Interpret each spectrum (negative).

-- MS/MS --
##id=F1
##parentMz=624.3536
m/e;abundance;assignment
101.0247;9999;C4H5O3-
564.3312;5956;C27H51NO9P- (C2H4O2 lost)
255.2332;5532;C16H31O2-
480.3101;1670;C23H47NO7P-
624.3512;807;C29H55NO11P- (precursor)
128.9600;774;
224.0699;458;C7H15NO5P-
57.0348;458;C3H5O-
565.3311;422;
256.2364;411;
129.0563;410;C6H9O3-
ID: A weak lead: PC 20:1;O, C28H54NO9P, [M+HCOO]-. (p = 0.61). tR 5.3 min. Collision energy 28.

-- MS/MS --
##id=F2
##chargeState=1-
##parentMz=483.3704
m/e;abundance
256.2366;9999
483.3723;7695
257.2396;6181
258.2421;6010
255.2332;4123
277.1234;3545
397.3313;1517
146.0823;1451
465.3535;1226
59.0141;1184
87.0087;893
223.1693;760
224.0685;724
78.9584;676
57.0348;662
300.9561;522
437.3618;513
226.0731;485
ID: Ion formula C28H51O6-; adduct and structure open. A better scan would help confirm this. Some main peaks are unassigned, so the spectrum may be mixed. tR 5.3 min. Collision energy 28.

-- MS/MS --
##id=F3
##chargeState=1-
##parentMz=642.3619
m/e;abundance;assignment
101.0247;9999;C4H5O3-
255.2331;6459;C16H31O2-
582.3418;4274;C27H53NO10P- (C2H4O2 lost)
564.3299;2700;C27H51NO9P- (C2H6O3 lost)
480.3102;1715;C23H47NO7P-
624.3500;1199;C29H55NO11P- (H2O lost)
642.3615;742;C29H57NO12P- (precursor)
300.9669;662;
57.0349;584;C3H5O-
224.0703;476;C7H15NO5P-
112.9862;448;
583.3524;426;
ID: A weak lead: PC 20:0;O2, C28H56NO10P, [M+HCOO]-. (p = 0.69). tR 5.3 min. Collision energy 28.

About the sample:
Organism: Mus musculus
Instrument: Thermo Q Exactive HF hybrid Orbitrap
Preparation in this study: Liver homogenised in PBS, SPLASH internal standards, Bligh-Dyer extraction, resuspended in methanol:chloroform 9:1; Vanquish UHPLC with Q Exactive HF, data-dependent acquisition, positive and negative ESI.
Material: liver
Medium: standard chow diet
Dataset: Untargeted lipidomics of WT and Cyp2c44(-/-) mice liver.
